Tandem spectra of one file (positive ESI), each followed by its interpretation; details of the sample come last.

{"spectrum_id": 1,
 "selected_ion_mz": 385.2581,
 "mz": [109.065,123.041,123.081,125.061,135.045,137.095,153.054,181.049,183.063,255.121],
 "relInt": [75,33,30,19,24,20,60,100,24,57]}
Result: Ion C21H37O6+, likely [M+H]+ of C21H36O6; structure open. Estimated probability 0.88. Observed at 6.0 min.
Fragment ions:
109.065: C7H9O+
137.095: C9H13O+
153.054: C8H9O3+
181.049: C9H9O4+
Possible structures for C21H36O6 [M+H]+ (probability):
tributyl cyclohexane-1,2,3-tricarboxylate, CCCCOC(=O)C1CCCC(C(=O)OCCCC)C1C(=O)OCCCC (0.11)
tributyl cyclohexane-1,2,4-tricarboxylate, CCCCOC(=O)C1CCC(C(=O)OCCCC)C(C(=O)OCCCC)C1 (0.07)
tributyl cyclohexane-1,3,5-tricarboxylate, CCCCOC(=O)C1CC(C(=O)OCCCC)CC(C(=O)OCCCC)C1 (0.04)
tris(2-methylpropyl) cyclohexane-1,2,3-tricarboxylate, CC(C)COC(=O)C1CCCC(C(=O)OCC(C)C)C1C(=O)OCC(C)C (0.03)
other (0.75)

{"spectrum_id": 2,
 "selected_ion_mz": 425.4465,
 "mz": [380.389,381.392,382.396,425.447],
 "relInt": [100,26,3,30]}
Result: [M+H]+ of C27H56N2O; a weak lead is N-[3-(dimethylamino)propyl]docosanamide, CCCCCCCCCCCCCCCCCCCCCC(=O)NCCCN(C)C or something close to it. Likely class: Fatty Acyls. Estimated probability 0.62. Observed at 6.0 min.
Fragment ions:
380.389: C25H50NO+ (loss of C2H7N)
425.447: C27H57N2O+ precursor
Possible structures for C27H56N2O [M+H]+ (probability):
N-[3-(dimethylamino)propyl]docosanamide, CCCCCCCCCCCCCCCCCCCCCC(=O)NCCCN(C)C (0.62)
other (0.38)

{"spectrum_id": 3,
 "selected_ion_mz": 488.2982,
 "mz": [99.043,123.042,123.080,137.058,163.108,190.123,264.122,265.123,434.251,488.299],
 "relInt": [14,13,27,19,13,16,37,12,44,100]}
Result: Ion formula probably C26H43NNaO6+. A better scan would help confirm this. Estimated probability 0.84. Observed at 6.0 min.
Fragment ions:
163.108: C9H16NaO+
190.123: C12H16NO+
264.122: C14H18NO4+
265.123: C18H17O2+
434.251: C22H37NNaO6+ (loss of C4H6)
488.299: C26H43NNaO6+ precursor

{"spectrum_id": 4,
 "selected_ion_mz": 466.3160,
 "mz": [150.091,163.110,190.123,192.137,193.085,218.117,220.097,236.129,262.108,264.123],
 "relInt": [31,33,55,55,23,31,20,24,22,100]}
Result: Ion formula probably C26H44NO6+. Estimated probability 0.82. Observed at 6.0 min.
Fragment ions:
150.091: C9H12NO+
190.123: C12H16NO+
193.085: C11H13O3+
218.117: C13H16NO2+
220.097: C12H14NO3+
264.123: C14H18NO4+

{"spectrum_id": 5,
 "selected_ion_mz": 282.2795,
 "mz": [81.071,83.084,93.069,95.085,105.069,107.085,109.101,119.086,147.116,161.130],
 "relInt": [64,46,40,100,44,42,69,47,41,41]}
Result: Ion formula probably C18H36NO+. Estimated probability 0.83. Observed at 6.0 min.
Fragment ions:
83.084: C6H11+ (loss of C12H25NO)
93.069: C7H9+ (loss of C11H27NO)
95.085: C7H11+ (loss of C11H25NO)
105.069: C8H9+ (loss of C10H27NO)
107.085: C8H11+ (loss of C10H25NO)
109.101: C8H13+ (loss of C10H23NO)
119.086: C9H11+ (loss of C9H25NO)
147.116: C11H15+ (loss of C7H21NO)

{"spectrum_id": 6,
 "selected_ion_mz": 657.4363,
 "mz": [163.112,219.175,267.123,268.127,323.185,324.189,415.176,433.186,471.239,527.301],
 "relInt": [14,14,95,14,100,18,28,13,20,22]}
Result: Tentatively CC(C)(C)c1cc(CCC(=O)OCC(CO)(CO)COC(=O)CCc2cc(C(C)(C)C)c(O)c(C(C)(C)C)c2)cc(C(C)(C)C)c1O (C39H60O8, [M+H]+). Likely class: Benzene and substituted derivatives. Estimated probability 0.65. Observed at 6.0 min.
Fragment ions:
163.112: C11H15O+
219.175: C15H23O+
267.123: C14H19O5+
323.185: C18H27O5+
415.176: C23H27O7+
433.186: C23H29O8+
527.301: C31H43O7+ (loss of C8H18O)
Possible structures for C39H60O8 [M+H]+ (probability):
CC(C)(C)c1cc(CCC(=O)OCC(CO)(CO)COC(=O)CCc2cc(C(C)(C)C)c(O)c(C(C)(C)C)c2)cc(C(C)(C)C)c1O (0.65)
CC(C)(C)c1cc(CCC(=O)OCC(C)(COC(=O)CCc2cc(C(C)(C)C)c(O)c(C(C)(C)C)c2)C(O)O)cc(C(C)(C)C)c1O (0.07)
other (0.28)

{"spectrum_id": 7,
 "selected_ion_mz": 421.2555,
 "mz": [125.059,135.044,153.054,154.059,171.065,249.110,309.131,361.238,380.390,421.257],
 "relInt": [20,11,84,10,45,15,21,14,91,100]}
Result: Ion formula probably C22H38NaO6+. Estimated probability 0.66. Observed at 6.1 min.
Fragment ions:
125.059: C7H9O2+
135.044: C8H7O2+
153.054: C8H9O3+
171.065: C8H11O4+
249.110: C12H18NaO4+ (loss of C10H20O2)
309.131: C14H22NaO6+ (loss of C8H16)
361.238: C22H33O4+ (loss of H5NaO2)
421.257: C22H38NaO6+ precursor

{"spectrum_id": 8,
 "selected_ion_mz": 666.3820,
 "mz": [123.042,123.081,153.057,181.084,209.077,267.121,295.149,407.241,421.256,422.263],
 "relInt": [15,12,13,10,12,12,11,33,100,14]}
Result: No annotation. Observed at 6.1 min.

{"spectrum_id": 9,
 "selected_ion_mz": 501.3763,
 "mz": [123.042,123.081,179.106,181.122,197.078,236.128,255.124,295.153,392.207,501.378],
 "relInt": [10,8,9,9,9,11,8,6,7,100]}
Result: No confident match or formula. Observed at 6.1 min.

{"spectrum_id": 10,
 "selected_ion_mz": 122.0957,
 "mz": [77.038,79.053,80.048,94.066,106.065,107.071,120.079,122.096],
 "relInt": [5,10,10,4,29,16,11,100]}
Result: Neutral losses: C3H6 to 80.048, C2H7N to 77.038. By mass alone: 106.065 C7H8N+, 77.038 C6H5+. Observed at 6.1 min.

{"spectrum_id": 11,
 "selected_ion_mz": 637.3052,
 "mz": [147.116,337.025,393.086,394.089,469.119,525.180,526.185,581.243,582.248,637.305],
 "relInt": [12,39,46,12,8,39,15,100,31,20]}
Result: Ion formula probably C33H51O8P2+. Estimated probability 0.58. Observed at 6.1 min.
Fragment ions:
147.116: C11H15+
337.025: C18H10O5P+
393.086: C15H23O8P2+
525.180: C25H35O8P2+ (loss of C8H16)
581.243: C29H43O8P2+ (loss of C4H8)
637.305: C33H51O8P2+ precursor
Possible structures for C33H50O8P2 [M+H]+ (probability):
CC(C)(C)c1ccc(OP2(=O)OCC3(CO2)COP(=O)(Oc2ccc(C(C)(C)C)cc2C(C)(C)C)OC3)c(C(C)(C)C)c1 (0.47)
other (0.53)

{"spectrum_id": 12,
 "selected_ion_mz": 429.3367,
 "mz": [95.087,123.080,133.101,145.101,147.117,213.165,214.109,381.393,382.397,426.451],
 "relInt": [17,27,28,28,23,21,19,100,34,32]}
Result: Composition C28H45O3+; not identified further. Observed at 6.1 min.

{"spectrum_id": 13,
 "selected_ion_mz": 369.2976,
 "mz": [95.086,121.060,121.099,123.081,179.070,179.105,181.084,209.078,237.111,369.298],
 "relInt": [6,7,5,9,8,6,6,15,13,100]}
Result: No annotation. Observed at 6.1 min.

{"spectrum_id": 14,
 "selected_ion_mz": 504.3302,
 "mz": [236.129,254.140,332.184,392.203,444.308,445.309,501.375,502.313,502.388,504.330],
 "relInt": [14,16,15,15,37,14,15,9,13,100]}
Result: Ion formula probably C27H47NNaO6+. A better scan would help confirm this. Estimated probability 0.75. Observed at 6.1 min.
Fragment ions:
332.184: C17H27NNaO4+ (loss of C10H20O2)
392.203: C19H31NNaO6+ (loss of C8H16)
444.308: C25H43NNaO4+ (loss of C2H4O2)
504.330: C27H47NNaO6+ precursor

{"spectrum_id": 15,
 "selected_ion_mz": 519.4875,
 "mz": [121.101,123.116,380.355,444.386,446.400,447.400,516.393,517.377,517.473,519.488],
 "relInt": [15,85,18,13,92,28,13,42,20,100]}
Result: Ion formula probably C33H63N2O2+. A better scan would help confirm this. Observed at 6.2 min.

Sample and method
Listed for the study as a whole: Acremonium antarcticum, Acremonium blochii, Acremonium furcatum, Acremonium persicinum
Mass spectrometer: impact HD
Study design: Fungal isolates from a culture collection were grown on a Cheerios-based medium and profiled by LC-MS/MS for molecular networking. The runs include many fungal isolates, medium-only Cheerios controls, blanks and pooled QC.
Preparation in this study: Fungi grown on Cheerios-based medium, extracted, analysed by LC-MS/MS on a Bruker impact HD QTOF.
Run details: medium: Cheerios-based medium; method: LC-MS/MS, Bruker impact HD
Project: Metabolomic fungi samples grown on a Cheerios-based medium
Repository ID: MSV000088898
